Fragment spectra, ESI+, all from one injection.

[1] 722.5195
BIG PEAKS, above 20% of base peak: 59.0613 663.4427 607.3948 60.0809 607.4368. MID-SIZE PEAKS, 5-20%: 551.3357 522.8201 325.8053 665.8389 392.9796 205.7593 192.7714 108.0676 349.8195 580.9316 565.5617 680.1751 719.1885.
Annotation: Losses from the precursor: C3H9N to 663.4427. By mass alone: 60.0809 C3H10N+. Formula: undetermined. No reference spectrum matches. Observed at 428 s.

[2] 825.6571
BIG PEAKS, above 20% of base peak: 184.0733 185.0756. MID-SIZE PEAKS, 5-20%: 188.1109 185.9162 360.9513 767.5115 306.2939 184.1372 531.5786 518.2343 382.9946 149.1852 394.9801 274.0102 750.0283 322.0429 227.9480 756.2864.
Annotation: Tentatively the lipid PC O-40:4 (C48H90NO7P, [M+H]+). The selected precursor is its M+1 isotope peak. (p = 0.69). Observed at 400 s.

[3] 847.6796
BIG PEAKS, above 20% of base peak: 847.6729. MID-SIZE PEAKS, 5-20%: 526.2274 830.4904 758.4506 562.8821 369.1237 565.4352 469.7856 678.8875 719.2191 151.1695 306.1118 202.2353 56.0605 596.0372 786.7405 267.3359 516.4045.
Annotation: Best ion formula, uncertain: C53H92NaO6+. This ion alone may not settle the call. Observed at 570 s.

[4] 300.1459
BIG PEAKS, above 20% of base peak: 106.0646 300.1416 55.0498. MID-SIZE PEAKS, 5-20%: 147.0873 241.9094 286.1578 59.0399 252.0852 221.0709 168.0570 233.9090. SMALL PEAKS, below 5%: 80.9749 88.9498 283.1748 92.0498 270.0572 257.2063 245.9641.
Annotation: By mass alone: 106.0646 C7H8N+. Formula: undetermined. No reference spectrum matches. Observed at 415 s.

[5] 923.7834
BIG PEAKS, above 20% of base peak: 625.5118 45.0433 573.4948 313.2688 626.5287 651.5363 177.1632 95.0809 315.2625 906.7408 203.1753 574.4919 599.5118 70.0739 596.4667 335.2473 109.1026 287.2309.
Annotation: Formula: undetermined. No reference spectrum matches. Observed at 597 s.

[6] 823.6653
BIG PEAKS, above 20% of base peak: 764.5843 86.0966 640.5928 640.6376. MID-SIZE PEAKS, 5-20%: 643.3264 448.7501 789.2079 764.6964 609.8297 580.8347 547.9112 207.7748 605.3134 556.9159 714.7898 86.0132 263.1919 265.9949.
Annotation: Best ion formula, uncertain: C46H93N2NaO6P+. Observed at 428 s.

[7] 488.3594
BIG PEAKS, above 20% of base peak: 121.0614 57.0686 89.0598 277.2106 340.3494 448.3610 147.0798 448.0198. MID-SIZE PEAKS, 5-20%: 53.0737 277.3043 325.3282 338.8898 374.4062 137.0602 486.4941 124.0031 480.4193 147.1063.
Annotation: Best ion formula, uncertain: C26H50NO7+. A better scan would help confirm this. Some main peaks are unassigned, so the spectrum may be mixed. Observed at 502 s.

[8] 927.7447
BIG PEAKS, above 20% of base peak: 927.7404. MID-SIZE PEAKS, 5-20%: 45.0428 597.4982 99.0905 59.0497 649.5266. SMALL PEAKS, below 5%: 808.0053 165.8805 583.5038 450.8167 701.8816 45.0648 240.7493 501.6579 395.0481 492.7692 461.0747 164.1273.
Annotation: Best ion formula, uncertain: C59H100NaO6+. This ion alone may not settle the call. Observed at 608 s.

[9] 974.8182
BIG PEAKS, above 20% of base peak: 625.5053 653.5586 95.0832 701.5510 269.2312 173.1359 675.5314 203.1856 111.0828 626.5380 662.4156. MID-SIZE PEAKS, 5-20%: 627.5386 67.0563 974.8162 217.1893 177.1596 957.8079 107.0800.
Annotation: Ion formula C63H108NO6+; adduct and structure open. Observed at 613 s.

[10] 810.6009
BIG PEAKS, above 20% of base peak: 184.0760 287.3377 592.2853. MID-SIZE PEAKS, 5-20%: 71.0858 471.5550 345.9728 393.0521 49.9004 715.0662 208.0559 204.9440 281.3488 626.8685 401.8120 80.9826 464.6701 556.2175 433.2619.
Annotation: C46H85NO8P+; most likely C46H84NO8P as [M+H]+. No structure assigned. Some main peaks are unassigned, so the spectrum may be mixed. Observed at 451 s.

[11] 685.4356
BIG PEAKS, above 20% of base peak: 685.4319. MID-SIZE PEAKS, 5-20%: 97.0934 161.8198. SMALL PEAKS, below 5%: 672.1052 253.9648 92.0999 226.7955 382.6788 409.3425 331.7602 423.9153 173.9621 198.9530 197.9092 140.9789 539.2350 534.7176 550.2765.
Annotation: Ion formula C42H63NaO4P+; adduct and structure open. This ion alone may not settle the call. Observed at 414 s.

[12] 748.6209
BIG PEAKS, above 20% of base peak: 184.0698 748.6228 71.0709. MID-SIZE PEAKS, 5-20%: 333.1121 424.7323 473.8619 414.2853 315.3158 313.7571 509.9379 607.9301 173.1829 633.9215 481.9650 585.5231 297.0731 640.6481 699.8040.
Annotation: Best ion formula, uncertain: C42H87NO7P+. Observed at 394 s.

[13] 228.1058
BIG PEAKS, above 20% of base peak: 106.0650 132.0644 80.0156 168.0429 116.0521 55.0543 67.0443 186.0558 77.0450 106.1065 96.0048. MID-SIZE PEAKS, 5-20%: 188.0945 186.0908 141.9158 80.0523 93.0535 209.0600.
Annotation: Best ion formula, uncertain: C11H18NO2S+. A better scan would help confirm this. Some main peaks are unassigned, so the spectrum may be mixed. Observed at 554 s.

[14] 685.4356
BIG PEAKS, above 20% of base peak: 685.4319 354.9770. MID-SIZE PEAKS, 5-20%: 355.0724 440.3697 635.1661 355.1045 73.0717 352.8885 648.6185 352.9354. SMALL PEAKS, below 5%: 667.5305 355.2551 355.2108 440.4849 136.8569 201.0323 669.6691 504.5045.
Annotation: Ion formula C42H63NaO4P+; adduct and structure open. This ion alone may not settle the call. Observed at 463 s.

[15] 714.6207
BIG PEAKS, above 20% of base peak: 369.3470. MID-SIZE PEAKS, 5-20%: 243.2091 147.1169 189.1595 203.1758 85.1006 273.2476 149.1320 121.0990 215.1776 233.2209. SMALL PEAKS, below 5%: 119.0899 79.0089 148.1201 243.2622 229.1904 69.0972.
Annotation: Ion formula C49H80NO2+; adduct and structure open. Some main peaks are unassigned, so the spectrum may be mixed. Observed at 597 s.

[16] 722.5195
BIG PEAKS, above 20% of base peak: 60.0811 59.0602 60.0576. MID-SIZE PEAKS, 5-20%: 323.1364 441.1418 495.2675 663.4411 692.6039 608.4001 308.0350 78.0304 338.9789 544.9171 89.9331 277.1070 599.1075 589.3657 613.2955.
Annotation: By mass alone: 60.0811 C3H10N+, 59.0602 C2H7N2+. Formula: undetermined. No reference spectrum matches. Observed at 485 s.

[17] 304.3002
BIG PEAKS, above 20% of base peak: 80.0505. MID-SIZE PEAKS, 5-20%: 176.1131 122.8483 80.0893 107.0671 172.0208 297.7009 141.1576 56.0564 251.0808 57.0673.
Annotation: Best ion formula, uncertain: C21H38N+. Observed at 549 s.

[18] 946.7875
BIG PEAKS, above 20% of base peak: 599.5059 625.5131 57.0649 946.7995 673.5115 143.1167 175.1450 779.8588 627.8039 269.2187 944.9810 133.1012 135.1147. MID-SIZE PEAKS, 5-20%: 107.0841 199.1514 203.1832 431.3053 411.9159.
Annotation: Ion formula C61H104NO6+; adduct and structure open. Observed at 606 s.

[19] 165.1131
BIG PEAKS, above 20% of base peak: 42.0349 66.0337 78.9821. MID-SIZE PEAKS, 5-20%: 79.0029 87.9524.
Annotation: Best ion formula, uncertain: C8H13N4+. This ion alone may not settle the call. Observed at 538 s.

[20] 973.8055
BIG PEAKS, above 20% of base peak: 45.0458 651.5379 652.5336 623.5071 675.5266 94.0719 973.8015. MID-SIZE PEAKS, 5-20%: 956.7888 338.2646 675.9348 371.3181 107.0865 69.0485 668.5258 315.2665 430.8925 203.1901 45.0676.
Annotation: Ion formula C63H106NO6+; adduct and structure open. The selected precursor is its M+1 isotope peak. Observed at 592 s.

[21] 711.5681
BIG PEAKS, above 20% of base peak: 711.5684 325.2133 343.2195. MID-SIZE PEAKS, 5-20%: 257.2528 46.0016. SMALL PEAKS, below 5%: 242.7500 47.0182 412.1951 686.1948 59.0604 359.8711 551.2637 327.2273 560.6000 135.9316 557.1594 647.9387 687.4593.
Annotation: By mass alone: 59.0604 C2H7N2+. Formula: undetermined. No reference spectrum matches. Observed at 499 s.

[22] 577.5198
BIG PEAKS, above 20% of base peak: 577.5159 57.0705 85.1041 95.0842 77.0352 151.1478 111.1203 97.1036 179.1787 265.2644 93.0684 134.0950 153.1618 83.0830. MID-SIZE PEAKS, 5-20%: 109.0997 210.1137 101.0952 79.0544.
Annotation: Best ion formula, uncertain: C37H69O4+. Observed at 626 s.

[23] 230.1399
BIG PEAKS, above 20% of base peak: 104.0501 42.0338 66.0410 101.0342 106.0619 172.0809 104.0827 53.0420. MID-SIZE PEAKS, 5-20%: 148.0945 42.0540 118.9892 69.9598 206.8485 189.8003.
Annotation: By mass alone: 42.0338 C2H4N+. Formula: undetermined. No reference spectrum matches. Observed at 495 s.

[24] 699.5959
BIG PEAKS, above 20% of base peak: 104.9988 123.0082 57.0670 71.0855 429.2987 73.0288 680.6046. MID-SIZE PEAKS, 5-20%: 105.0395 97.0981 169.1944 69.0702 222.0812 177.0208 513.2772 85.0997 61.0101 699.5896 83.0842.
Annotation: By mass alone: 169.1944 C12H25+, 73.0288 C3H5O2+, 71.0855 C5H11+, 69.0702 C5H9+. Formula: undetermined. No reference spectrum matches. Observed at 504 s.

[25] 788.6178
BIG PEAKS, above 20% of base peak: 184.0759 [C12H10NO+] 788.6088 [C44H87NO8P+ precursor]. MID-SIZE PEAKS, 5-20%: 60.0796 [C3H10N+] 125.0854 413.4322 587.8602 546.0707 584.8145 184.1606 178.9288 301.3172 634.4854 490.3589 175.8838 142.9165 575.9307 445.3610 469.6613.
Annotation: Likely the lipid PC 36:1 (C44H86NO8P, [M+H]+). (p = 0.75). Observed at 391 s.

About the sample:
Organism or sample type: Rattus norvegicus
Material: plasma
Treatment: control diet (Amioca starch, no resistant starch)
Group: pooled sample per diet group
Method: lipidomics CSH MS/MS positive
Study: Metabolomics Workbench ST000343 - GNPS - Modification of metabolites by gut microbiota in response to diet
Repository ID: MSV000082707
